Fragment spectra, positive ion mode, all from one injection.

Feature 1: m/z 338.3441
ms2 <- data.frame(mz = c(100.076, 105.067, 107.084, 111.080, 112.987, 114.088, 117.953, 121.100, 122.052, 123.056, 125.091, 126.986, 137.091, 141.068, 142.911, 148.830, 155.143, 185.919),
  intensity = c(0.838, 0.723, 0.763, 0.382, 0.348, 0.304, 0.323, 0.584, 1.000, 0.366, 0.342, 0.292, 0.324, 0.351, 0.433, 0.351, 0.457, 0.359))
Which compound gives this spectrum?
No annotation. tR 2087 s.

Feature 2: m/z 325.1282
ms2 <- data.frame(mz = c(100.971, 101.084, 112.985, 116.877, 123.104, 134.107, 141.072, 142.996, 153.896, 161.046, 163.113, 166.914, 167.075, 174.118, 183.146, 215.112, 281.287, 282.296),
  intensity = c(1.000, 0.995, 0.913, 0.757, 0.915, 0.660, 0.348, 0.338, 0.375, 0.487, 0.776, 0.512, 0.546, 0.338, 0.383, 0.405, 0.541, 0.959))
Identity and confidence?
Unassigned. tR 2089 s.

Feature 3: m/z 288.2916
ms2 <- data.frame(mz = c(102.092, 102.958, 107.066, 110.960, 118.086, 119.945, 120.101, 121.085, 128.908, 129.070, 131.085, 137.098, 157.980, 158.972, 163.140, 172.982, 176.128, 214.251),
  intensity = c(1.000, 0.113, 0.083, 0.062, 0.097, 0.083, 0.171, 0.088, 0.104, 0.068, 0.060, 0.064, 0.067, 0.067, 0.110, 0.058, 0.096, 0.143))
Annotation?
Not annotated. tR 2093 s.

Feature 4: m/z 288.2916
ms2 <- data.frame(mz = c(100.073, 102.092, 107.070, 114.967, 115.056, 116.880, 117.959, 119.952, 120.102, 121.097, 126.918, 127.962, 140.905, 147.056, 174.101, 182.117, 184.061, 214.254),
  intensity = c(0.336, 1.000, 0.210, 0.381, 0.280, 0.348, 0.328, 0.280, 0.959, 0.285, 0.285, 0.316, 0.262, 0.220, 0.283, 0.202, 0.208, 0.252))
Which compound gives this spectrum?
Ion formula probably C17H38NO2+. Much of the strong signal is not assigned to this ion. tR 2097 s.

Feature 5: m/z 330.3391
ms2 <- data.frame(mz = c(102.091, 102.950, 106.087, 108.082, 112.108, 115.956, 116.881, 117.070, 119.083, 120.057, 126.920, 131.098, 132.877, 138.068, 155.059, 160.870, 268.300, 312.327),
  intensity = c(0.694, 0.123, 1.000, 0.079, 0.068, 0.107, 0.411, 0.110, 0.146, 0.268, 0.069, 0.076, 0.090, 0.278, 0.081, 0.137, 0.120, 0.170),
  ann = c("C5H12NO+", NA, "C4H12NO2+", NA, NA, NA, NA, NA, NA, NA, NA, NA, NA, NA, NA, NA, NA, "C20H42NO+ (loss of H2O)"))
Best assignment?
Ion formula probably C20H44NO2+. Estimated probability 0.59. tR 2099 s.
Structure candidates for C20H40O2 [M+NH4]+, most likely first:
  0.23 eicosanoate, CCCCCCCCCCCCCCCCCCCC(=O)O
  0.77 none of these

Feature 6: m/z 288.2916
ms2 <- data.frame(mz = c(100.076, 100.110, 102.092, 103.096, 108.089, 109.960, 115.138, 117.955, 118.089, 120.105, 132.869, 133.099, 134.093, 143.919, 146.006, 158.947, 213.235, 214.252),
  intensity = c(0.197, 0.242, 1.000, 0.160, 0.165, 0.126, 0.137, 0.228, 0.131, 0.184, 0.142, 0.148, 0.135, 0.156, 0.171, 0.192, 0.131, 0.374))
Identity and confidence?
No annotation. tR 2103 s.

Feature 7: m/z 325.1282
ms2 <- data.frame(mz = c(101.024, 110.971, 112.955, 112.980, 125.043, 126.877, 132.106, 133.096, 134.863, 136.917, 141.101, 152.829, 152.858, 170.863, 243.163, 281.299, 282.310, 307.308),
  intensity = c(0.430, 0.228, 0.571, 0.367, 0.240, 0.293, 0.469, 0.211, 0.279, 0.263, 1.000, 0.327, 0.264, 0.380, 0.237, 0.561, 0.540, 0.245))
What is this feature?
Unknown. tR 2103 s.

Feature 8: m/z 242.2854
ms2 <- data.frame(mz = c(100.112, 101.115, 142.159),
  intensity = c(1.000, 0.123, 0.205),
  ann = c("C6H14N+", NA, "C9H20N+"))
Identity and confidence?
Tentatively Tetrabutylammonium, CCCC[N+](CCCC)(CCCC)CCCC (C16H36N, [M]+). Likely class: Organonitrogen compounds. Estimated probability 0.59. tR 2107 s.
Structure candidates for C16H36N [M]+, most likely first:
  0.59 Tetrabutylammonium, CCCC[N+](CCCC)(CCCC)CCCC
  0.41 none of these

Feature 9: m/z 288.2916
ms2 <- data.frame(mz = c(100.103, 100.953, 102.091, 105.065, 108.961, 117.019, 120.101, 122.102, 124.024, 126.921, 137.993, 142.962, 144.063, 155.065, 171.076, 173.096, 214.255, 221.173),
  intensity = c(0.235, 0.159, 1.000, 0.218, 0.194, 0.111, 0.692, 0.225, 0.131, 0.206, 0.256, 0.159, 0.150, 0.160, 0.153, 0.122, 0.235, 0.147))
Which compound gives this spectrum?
Unknown. tR 2107 s.

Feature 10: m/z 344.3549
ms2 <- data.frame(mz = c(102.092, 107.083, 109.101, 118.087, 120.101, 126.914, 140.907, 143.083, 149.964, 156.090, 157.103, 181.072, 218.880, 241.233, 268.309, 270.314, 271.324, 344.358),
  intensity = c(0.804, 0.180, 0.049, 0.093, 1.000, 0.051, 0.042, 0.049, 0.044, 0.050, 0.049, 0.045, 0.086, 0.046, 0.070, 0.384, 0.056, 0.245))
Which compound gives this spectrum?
No confident match or formula. tR 2109 s.

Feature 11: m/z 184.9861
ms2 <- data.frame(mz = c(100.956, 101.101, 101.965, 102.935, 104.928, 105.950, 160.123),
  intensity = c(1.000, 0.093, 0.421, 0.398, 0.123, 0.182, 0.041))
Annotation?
Reads as inorganic or metal-containing ion. Estimated probability 0.80. tR 2109 s.

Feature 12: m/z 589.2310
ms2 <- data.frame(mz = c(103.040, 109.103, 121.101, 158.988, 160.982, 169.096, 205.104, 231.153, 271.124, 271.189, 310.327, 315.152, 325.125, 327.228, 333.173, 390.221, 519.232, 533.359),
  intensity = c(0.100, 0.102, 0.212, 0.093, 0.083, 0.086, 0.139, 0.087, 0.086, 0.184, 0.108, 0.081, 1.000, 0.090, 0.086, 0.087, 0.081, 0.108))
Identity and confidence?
No annotation. tR 2109 s.

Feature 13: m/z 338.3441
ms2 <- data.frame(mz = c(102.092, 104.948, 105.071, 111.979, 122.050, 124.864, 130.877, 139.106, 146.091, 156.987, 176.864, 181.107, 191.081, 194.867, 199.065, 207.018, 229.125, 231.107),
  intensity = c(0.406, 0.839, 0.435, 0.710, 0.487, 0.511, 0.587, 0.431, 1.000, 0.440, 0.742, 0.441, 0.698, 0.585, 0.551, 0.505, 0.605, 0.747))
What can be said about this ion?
Unknown. tR 2111 s.

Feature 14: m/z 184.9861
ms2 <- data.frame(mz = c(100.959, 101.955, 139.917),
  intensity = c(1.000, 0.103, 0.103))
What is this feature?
Reads as inorganic or metal-containing ion. Estimated probability 0.80. tR 2115 s.

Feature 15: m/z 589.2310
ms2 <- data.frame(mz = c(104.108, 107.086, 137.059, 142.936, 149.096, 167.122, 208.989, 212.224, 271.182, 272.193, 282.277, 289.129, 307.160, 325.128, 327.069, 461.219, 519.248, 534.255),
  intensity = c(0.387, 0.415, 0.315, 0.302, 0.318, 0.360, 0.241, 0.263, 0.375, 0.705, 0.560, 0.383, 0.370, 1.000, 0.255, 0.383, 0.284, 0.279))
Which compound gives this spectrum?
No confident match or formula. tR 2117 s.

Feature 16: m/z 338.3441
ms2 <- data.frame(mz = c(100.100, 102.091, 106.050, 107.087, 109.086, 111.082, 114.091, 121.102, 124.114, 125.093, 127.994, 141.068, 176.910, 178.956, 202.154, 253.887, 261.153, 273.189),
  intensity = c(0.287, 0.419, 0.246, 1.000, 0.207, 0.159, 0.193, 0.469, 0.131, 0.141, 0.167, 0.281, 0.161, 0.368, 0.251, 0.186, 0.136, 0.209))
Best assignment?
No annotation. tR 2117 s.

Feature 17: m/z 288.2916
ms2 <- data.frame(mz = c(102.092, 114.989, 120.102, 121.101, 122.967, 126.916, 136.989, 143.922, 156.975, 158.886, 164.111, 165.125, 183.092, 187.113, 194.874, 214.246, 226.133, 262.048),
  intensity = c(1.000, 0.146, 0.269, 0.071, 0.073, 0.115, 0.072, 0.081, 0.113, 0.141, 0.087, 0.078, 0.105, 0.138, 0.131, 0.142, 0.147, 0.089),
  ann = c("C5H12NO+", NA, "C5H14NO2+", "C9H13+", NA, NA, NA, NA, NA, NA, NA, NA, NA, NA, NA, NA, NA, NA))
Annotation?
Ion formula probably C17H38NO2+. Estimated probability 0.66. tR 2121 s.

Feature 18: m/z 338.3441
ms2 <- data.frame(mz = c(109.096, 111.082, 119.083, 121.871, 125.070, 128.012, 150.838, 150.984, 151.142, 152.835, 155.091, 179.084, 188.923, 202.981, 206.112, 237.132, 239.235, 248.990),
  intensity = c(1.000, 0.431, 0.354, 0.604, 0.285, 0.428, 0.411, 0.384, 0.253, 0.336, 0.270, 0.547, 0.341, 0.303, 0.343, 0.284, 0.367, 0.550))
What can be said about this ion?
Not annotated. tR 2125 s.

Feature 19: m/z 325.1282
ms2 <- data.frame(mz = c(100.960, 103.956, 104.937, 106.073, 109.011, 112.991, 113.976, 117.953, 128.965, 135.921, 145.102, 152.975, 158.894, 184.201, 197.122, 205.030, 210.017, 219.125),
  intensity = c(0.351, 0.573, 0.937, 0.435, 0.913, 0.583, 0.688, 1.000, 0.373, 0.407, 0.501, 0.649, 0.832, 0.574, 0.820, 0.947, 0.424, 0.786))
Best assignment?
Not annotated. tR 2136 s.

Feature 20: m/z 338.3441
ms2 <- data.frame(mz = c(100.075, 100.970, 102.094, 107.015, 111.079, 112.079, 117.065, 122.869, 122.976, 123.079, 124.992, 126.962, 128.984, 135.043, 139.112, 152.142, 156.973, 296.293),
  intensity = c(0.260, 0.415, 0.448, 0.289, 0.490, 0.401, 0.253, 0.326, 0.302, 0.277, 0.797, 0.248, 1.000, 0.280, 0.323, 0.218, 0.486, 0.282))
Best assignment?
Unknown. tR 2138 s.

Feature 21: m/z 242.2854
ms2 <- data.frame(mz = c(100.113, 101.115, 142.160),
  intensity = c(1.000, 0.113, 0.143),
  ann = c("C6H14N+", NA, "C9H20N+"))
What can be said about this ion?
Tentatively Tetrabutylammonium, CCCC[N+](CCCC)(CCCC)CCCC (C16H36N, [M]+). Likely class: Organonitrogen compounds. Estimated probability 0.59. tR 2148 s.
Structure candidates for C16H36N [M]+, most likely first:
  0.59 Tetrabutylammonium, CCCC[N+](CCCC)(CCCC)CCCC
  0.41 none of these

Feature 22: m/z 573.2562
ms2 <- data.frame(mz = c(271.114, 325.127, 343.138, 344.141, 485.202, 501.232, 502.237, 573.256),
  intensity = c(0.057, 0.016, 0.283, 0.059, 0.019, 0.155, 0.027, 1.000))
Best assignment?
Candidate ion formulas, none certain: C32H37N4O4S+ (85% of fragment height). tR 2153 s.

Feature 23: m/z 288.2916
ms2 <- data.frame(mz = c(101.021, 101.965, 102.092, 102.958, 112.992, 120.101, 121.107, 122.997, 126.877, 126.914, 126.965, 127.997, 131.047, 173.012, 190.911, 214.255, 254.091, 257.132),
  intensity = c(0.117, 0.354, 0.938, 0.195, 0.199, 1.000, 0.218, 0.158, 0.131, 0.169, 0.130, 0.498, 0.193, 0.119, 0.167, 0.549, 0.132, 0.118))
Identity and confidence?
Ion formula probably C17H38NO2+. Much of the strong signal is not assigned to this ion. tR 2155 s.

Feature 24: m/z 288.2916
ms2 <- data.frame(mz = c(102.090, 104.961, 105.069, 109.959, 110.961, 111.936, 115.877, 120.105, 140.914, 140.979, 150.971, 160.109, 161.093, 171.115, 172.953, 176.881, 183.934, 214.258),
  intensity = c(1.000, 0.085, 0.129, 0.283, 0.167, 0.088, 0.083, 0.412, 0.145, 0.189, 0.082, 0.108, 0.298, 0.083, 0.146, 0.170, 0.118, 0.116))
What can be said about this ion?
Ion formula probably C17H38NO2+. This scan alone may not settle the call. Much of the strong signal is not assigned to this ion. tR 2159 s.

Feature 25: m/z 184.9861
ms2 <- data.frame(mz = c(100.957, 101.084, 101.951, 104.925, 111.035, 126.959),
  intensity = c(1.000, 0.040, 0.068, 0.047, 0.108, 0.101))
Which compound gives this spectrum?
Reads as inorganic or metal-containing ion. Estimated probability 0.80. tR 2160 s.

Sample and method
Acquired on: 6530 QTOF/MS
Sample: run type: blank
Study: sildenafil citrate in vitro metabolism data at human, rat, mouse, monkey, dog microsome
